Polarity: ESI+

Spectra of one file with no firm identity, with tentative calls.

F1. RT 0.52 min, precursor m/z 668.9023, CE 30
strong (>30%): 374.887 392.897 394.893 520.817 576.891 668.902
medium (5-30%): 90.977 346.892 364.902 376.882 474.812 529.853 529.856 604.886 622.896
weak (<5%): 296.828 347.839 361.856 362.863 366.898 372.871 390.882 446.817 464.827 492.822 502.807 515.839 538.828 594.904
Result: Reads as inorganic or metal-containing ion.

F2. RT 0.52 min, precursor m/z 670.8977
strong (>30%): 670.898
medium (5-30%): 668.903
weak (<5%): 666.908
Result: Reads as inorganic or metal-containing ion. A better scan would help confirm this.

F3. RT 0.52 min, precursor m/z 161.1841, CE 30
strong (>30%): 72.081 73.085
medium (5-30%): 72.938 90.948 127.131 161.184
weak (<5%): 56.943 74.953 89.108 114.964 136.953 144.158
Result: Ion formula C8H22N3+; adduct and structure open. What was isolated is the M+1 isotope of that ion.

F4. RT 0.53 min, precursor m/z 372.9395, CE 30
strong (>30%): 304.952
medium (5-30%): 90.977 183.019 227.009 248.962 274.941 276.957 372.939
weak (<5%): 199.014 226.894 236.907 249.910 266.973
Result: Reads as inorganic or metal-containing ion.

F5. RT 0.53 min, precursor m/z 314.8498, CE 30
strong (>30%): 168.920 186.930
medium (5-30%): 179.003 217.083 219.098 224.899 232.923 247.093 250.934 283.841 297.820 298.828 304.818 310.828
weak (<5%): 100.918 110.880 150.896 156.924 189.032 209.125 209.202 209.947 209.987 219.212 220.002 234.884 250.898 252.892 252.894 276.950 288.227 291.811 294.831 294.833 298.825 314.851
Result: Reads as inorganic or metal-containing ion.

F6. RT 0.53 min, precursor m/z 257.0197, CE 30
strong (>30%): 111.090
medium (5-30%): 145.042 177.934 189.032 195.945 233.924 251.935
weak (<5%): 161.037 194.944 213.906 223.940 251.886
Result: Reads as inorganic or metal-containing ion.

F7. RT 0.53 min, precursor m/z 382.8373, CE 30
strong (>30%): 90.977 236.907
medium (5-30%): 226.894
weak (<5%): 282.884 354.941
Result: Reads as inorganic or metal-containing ion.

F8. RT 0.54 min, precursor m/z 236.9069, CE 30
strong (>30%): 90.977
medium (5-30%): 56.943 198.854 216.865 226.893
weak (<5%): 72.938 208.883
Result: Reads as inorganic or metal-containing ion.
